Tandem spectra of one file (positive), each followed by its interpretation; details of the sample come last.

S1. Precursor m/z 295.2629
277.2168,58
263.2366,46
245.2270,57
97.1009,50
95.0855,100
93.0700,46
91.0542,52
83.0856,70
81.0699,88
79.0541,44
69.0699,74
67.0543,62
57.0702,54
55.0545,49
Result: Tentatively the lipid FA 18:1;O methyl ester (C19H36O3, [M+H-H2O]+). RT = 2.6 min.
Peaks: 263.2366 C18H31O+ (CH4O lost); 245.2270 C18H29+ (CH6O2 lost); 97.1009 C7H13+; 95.0855 C7H11+; 93.0700 C7H9+; 91.0542 C7H7+; 83.0856 C6H11+; 81.0699 C6H9+; 79.0541 C6H7+; 69.0699 C5H9+; 67.0543 C5H7+; 57.0702 C4H9+; 55.0545 C4H7+

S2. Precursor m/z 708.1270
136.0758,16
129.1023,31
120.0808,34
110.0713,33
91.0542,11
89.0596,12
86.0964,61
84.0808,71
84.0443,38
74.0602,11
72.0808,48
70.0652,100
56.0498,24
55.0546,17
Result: By mass alone: 136.0758 C8H10NO+, 129.1023 C6H13N2O+, 120.0808 C8H10N+, 110.0713 C5H8N3+, 91.0542 C7H7+, 89.0596 C4H9O2+, 86.0964 C5H12N+, 84.0808 C5H10N+, 84.0443 C4H6NO+, 74.0602 C3H8NO+, 72.0808 C4H10N+, 70.0652 C4H8N+, 56.0498 C3H6N+, 55.0546 C4H7+. Often a marker: 136.0758 (tyrosine immonium), 120.0808 (phenylalanine immonium), 110.0713 (histidine immonium); isomers are possible. No confident formula. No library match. RT = 2.6 min

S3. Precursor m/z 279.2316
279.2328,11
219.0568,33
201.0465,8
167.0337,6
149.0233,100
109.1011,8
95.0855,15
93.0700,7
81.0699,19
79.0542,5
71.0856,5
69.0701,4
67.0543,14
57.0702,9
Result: Ion formula C18H31O2+; adduct and structure open. RT = 2.6 min

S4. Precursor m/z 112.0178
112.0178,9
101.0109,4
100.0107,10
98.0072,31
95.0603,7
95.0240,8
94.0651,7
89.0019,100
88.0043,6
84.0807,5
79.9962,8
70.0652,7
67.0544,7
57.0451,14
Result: No confident formula. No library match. RT = 2.6 min

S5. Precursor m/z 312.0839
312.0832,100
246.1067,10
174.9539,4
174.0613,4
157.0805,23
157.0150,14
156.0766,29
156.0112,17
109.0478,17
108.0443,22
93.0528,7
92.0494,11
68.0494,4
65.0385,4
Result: By mass alone: 156.0766 C6H10N3O2+, 108.0443 C6H6NO+, 92.0494 C6H6N+, 68.0494 C4H6N+, 65.0385 C5H5+. No confident formula. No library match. RT = 2.6 min

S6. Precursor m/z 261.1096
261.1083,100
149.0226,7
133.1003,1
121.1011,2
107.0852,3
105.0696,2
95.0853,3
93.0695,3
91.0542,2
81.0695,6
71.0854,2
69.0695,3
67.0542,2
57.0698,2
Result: Best ion formula, uncertain: C13H18NaO4+. RT = 2.6 min.
Peaks: 261.1083 C13H18NaO4+ (precursor); 149.0226 C8H5O3+; 133.1003 C10H13+; 121.1011 C9H13+; 107.0852 C8H11+; 105.0696 C8H9+; 95.0853 C7H11+; 93.0695 C7H9+; 91.0542 C7H7+; 81.0695 C6H9+; 71.0854 C5H11+; 69.0695 C5H9+; 67.0542 C5H7+; 57.0698 C4H9+

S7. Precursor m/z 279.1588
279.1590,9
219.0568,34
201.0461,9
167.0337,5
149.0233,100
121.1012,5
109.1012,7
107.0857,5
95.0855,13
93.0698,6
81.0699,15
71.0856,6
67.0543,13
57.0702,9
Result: Ion C16H23O4+, likely [M+H]+ of C16H22O4; structure open. Likely class: Benzene and substituted derivatives. RT = 2.6 min.
Chance of each structure for C16H22O4 [M+H]+: Dibutyl phthalate, CCCCOC(=O)c1ccccc1C(=O)OCCCC 0.30; Diisobutyl phthalate, CC(C)COC(=O)c1ccccc1C(=O)OCC(C)C 0.08; other 0.62
Peaks: 279.1590 C16H23O4+ (precursor); 167.0337 C8H7O4+; 149.0233 C8H5O3+; 121.1012 C9H13+; 109.1012 C8H13+; 107.0857 C8H11+; 95.0855 C7H11+; 93.0698 C7H9+; 81.0699 C6H9+; 71.0856 C5H11+; 67.0543 C5H7+; 57.0702 C4H9+

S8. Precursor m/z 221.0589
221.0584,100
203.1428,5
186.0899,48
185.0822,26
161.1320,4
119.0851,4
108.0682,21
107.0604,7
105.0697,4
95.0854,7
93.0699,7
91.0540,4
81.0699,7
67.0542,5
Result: Ion C10H10ClN4+, likely [M+H]+ of C10H9ClN4; structure open. RT = 2.6 min.
Peaks: 221.0584 C10H10ClN4+ (precursor); 186.0899 C10H10N4+•; 185.0822 C10H9N4+ (HCl lost); 108.0682 C6H8N2+•; 107.0604 C6H7N2+; 105.0697 C8H9+; 93.0699 C7H9+; 91.0540 C7H7+; 81.0699 C6H9+; 67.0542 C5H7+

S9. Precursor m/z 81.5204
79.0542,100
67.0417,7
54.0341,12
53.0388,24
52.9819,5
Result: No confident formula. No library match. RT = 2.6 min

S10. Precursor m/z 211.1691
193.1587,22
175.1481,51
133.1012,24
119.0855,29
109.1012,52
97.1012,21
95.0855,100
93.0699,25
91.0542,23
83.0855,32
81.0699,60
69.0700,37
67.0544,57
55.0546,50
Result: Likely the lipid FA 13:1;O (C13H24O3, [M+H-H2O]+). RT = 2.7 min.
Peaks: 193.1587 C13H21O+ (H2O lost); 175.1481 C13H19+ (2 H2O lost); 133.1012 C10H13+ (C3H10O2 lost); 109.1012 C8H13+; 97.1012 C7H13+; 95.0855 C7H11+; 93.0699 C7H9+; 91.0542 C7H7+; 83.0855 C6H11+; 81.0699 C6H9+; 69.0700 C5H9+; 67.0544 C5H7+; 55.0546 C4H7+

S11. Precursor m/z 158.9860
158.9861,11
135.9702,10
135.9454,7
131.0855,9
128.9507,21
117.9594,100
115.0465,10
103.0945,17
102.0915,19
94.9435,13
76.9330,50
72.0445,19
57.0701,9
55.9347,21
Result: Likely inorganic or metal-containing ion. RT = 2.7 min

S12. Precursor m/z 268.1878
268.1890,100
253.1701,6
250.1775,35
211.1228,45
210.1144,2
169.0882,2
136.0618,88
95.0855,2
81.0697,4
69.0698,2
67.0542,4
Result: Precursor loses H2O to 250.1775. By mass alone: 136.0618 C5H6N5+. Often a marker: 136.0618 (protonated adenine); isomers are possible. No confident formula. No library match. RT = 2.7 min

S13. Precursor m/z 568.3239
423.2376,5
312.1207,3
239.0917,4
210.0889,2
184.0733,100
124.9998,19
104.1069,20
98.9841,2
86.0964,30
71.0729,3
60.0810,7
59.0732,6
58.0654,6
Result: Tentatively the lipid PC 18:1;O2 (C26H50NO10P, [M+H]+). RT = 2.8 min.
Peaks: 423.2376 C23H35O7+; 184.0733 C5H15NO4P+; 124.9998 C2H6O4P+; 104.1069 C5H14NO+; 86.0964 C5H12N+; 60.0810 C3H10N+; 58.0654 C3H8N+

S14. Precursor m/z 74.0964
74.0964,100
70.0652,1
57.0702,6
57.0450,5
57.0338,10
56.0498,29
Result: Best ion formula, uncertain: C4H12N+. RT = 2.8 min

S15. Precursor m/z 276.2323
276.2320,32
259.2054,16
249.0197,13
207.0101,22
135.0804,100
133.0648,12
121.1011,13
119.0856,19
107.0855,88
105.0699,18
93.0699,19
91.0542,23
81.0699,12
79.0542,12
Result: Best ion formula, uncertain: C18H30NO+. RT = 2.8 min.
Peaks: 276.2320 C18H30NO+ (precursor); 259.2054 C18H27O+ (NH3 lost); 135.0804 C9H11O+; 133.0648 C9H9O+; 121.1011 C9H13+; 119.0856 C9H11+; 107.0855 C8H11+; 105.0699 C8H9+; 93.0699 C7H9+; 91.0542 C7H7+; 81.0699 C6H9+; 79.0542 C6H7+

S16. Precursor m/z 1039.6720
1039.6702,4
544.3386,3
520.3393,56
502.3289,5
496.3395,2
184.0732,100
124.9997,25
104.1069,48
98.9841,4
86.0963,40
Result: Best ion formula, uncertain: C52H101N2O14P2+. RT = 2.9 min.
Peaks: 1039.6702 C52H101N2O14P2+ (precursor); 502.3289 C26H49NO6P+; 184.0732 C5H15NO4P+; 124.9997 C2H6O4P+; 104.1069 C5H14NO+; 98.9841 H4O4P+; 86.0963 C5H12N+

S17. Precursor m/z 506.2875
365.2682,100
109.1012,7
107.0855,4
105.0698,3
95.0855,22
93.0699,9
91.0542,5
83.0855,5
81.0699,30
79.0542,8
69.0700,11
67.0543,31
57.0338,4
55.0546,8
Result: Best ion formula, uncertain: C24H45NO8P+. Likely class: Glycerophospholipids. RT = 2.9 min.
Peaks: 365.2682 C22H37O4+; 109.1012 C8H13+; 107.0855 C8H11+; 95.0855 C7H11+; 93.0699 C7H9+; 91.0542 C7H7+; 83.0855 C6H11+; 81.0699 C6H9+; 79.0542 C6H7+; 69.0700 C5H9+; 67.0543 C5H7+; 55.0546 C4H7+

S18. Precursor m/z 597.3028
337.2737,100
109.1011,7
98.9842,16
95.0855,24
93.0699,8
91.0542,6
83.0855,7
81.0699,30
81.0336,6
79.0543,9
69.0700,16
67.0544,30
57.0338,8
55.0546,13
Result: Tentatively the lipid LPI 18:2 (C27H49O12P, [M+H]+). RT = 2.9 min.
Peaks: 337.2737 C21H37O3+; 109.1011 C8H13+; 98.9842 H4O4P+; 95.0855 C7H11+; 93.0699 C7H9+; 91.0542 C7H7+; 83.0855 C6H11+; 81.0699 C6H9+; 81.0336 C5H5O+; 79.0543 C6H7+; 69.0700 C5H9+; 67.0544 C5H7+; 57.0338 C3H5O+; 55.0546 C4H7+

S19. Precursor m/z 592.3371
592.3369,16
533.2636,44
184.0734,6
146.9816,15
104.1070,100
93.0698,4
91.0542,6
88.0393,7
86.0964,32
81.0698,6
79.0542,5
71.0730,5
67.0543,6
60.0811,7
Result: Likely the lipid LPC 22:5 (C30H52NO7P, [M+Na]+). RT = 3.0 min.
Peaks: 592.3369 C30H52NNaO7P+ (precursor); 533.2636 C27H43NaO7P+ (C3H9N lost); 146.9816 C2H5NaO4P+; 104.1070 C5H14NO+; 93.0698 C7H9+; 91.0542 C7H7+; 88.0393 C3H6NO2+; 86.0964 C5H12N+; 81.0698 C6H9+; 79.0542 C6H7+; 67.0543 C5H7+; 60.0811 C3H10N+

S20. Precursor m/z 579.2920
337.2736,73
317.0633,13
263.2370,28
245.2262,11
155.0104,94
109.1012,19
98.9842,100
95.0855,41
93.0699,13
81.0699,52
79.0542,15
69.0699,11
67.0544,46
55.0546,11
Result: Best ion formula, uncertain: C27H48O11P+. Likely class: Glycerophospholipids. RT = 3.0 min.
Peaks: 337.2736 C21H37O3+; 317.0633 C9H18O10P+; 263.2370 C18H31O+; 245.2262 C18H29+; 155.0104 C3H8O5P+; 109.1012 C8H13+; 98.9842 H4O4P+; 95.0855 C7H11+; 93.0699 C7H9+; 81.0699 C6H9+; 79.0542 C6H7+; 69.0699 C5H9+; 67.0544 C5H7+; 55.0546 C4H7+

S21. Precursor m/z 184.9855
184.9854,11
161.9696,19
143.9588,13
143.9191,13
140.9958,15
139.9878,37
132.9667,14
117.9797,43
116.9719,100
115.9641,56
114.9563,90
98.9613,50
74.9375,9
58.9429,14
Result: Likely inorganic or metal-containing ion. RT = 3.0 min

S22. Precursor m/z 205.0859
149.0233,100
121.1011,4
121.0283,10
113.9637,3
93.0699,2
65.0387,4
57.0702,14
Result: [M+H-H2O]+ of C12H14O4; best candidate, uncertain: Monobutyl phthalate, CCCCOC(=O)c1ccccc1C(=O)O. Likely class: Benzene and substituted derivatives. RT = 3.1 min.
Chance of each structure for C12H14O4 [M+H-H2O]+: Monobutyl phthalate, CCCCOC(=O)c1ccccc1C(=O)O 0.55; other 0.45
Peaks: 149.0233 C8H5O3+ (C4H8 lost); 121.1011 C9H13+ (C3O3 lost); 121.0283 C7H5O2+ (C5H8O lost); 57.0702 C4H9+

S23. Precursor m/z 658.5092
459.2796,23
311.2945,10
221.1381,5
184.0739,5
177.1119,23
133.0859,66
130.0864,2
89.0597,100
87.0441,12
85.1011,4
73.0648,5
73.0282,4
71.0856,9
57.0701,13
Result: Ion C33H72NO11+, likely [M+NH4]+ of C33H68O11; structure open. Likely class: Organooxygen compounds. RT = 3.1 min.
Chance of each structure for C33H68O11 [M+NH4]+: C13-Alcohol-10-ethoxylate, CCCCCCCCCCCCCOCCOCCOCCOCCOCCOCCOCCOCCOCCOCCO 0.23; CCCCCCCCCCCC(C)OCCOCCOCCOCCOCCOCCOCCOCCOCCOCCO 0.20; CC(C)CCCCCCCCCCOCCOCCOCCOCCOCCOCCOCCOCCOCCOCCO 0.05; other 0.52
Peaks: 459.2796 C20H43O11+; 311.2945 C20H39O2+; 221.1381 C10H21O5+; 177.1119 C8H17O4+; 133.0859 C6H13O3+; 89.0597 C4H9O2+; 87.0441 C4H7O2+; 85.1011 C6H13+; 73.0648 C4H9O+; 73.0282 C3H5O2+; 71.0856 C5H11+; 57.0701 C4H9+

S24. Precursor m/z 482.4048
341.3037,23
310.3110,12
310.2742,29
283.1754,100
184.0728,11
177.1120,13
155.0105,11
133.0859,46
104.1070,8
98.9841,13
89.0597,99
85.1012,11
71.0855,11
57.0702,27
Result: Ion C25H56NO7+, likely [M+NH4]+ of C25H52O7; structure open. Likely class: Organooxygen compounds. RT = 3.2 min.
Chance of each structure for C25H52O7 [M+NH4]+: CCCCCCCCCCCCCOCCOCCOCCOCCOCCOCCO 0.28; CCCCCCCCCCCC(C)OCCOCCOCCOCCOCCOCCO (in silico) 0.06; other 0.66
Peaks: 283.1754 C12H27O7+; 85.1012 C6H13+; 71.0855 C5H11+; 57.0702 C4H9+

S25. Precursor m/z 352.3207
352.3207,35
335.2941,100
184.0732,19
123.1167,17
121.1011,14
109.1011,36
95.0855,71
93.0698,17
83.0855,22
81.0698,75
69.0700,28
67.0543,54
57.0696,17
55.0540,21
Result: Tentatively the lipid FA 22:3 (C22H38O2, [M+NH4]+). RT = 3.2 min.
Peaks: 352.3207 C22H42NO2+ (precursor); 335.2941 C22H39O2+ (NH3 lost); 123.1167 C9H15+; 121.1011 C9H13+; 109.1011 C8H13+; 95.0855 C7H11+; 93.0698 C7H9+; 83.0855 C6H11+; 81.0698 C6H9+; 69.0700 C5H9+; 67.0543 C5H7+; 57.0696 C4H9+; 55.0540 C4H7+

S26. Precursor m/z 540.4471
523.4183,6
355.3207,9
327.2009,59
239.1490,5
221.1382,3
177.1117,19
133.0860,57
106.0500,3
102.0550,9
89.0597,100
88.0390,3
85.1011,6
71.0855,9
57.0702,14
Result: [M+NH4]+ of C28H58O8; a weak lead is CCCCCCCCCCCCCCOCCOCCOCCOCCOCCOCCOCCO or something close to it. Likely class: Organooxygen compounds. RT = 3.2 min.
Chance of each structure for C28H58O8 [M+NH4]+: CCCCCCCCCCCCCCOCCOCCOCCOCCOCCOCCOCCO 0.59; other 0.41
Peaks: 327.2009 C14H31O8+; 239.1490 C10H23O6+; 85.1011 C6H13+; 71.0855 C5H11+; 57.0702 C4H9+

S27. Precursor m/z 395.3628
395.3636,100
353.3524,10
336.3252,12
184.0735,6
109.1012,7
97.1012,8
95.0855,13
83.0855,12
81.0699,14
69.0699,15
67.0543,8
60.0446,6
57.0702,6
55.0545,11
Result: Precursor loses C2H2O to 353.3524. Ranked ion formulas (unconfirmed): C24H47N2O2+ 0.71. Assuming C24H47N2O2+: fragment formulas: 353.3524 C22H45N2O+, 336.3252 C22H42NO+, 109.1012 C8H13+, 97.1012 C7H13+, 95.0855 C7H11+, 83.0855 C6H11+, 81.0699 C6H9+, 69.0699 C5H9+, 67.0543 C5H7+, 60.0446 C2H6NO+, 57.0702 C4H9+, 55.0545 C4H7+. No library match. RT = 3.3 min

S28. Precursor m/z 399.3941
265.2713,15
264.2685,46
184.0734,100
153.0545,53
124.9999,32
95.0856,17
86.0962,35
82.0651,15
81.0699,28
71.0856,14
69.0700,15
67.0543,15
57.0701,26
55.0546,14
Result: By mass alone: 153.0545 C8H9O3+, 95.0856 C7H11+, 86.0962 C5H12N+, 82.0651 C5H8N+, 81.0699 C6H9+, 71.0856 C5H11+, 69.0700 C5H9+, 67.0543 C5H7+, 57.0701 C4H9+, 55.0546 C4H7+. No confident formula. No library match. RT = 3.3 min

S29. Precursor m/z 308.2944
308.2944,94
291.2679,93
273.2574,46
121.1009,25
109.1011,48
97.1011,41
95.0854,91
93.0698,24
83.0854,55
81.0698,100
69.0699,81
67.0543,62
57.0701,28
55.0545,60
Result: Ion C20H38NO+, likely [M+H]+ of C20H37NO; structure open. RT = 3.3 min.
Peaks: 308.2944 C20H38NO+ (precursor); 291.2679 C20H35O+ (NH3 lost); 273.2574 C20H33+ (H2O + NH3 lost); 121.1009 C9H13+; 109.1011 C8H13+; 97.1011 C7H13+; 95.0854 C7H11+; 93.0698 C7H9+; 83.0854 C6H11+; 81.0698 C6H9+; 69.0699 C5H9+; 67.0543 C5H7+; 57.0701 C4H9+; 55.0545 C4H7+

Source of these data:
Sample origin: Mus musculus
Mass spectrometer: Q Exactive
Preparation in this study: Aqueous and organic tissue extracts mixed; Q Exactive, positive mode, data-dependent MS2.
Method: Q Exactive, positive mode, ddMS2
Extract: aqueous and organic extracts mixed
Material: oesophagus tissue
Dataset: Mice GIMap Oesophagus Positive
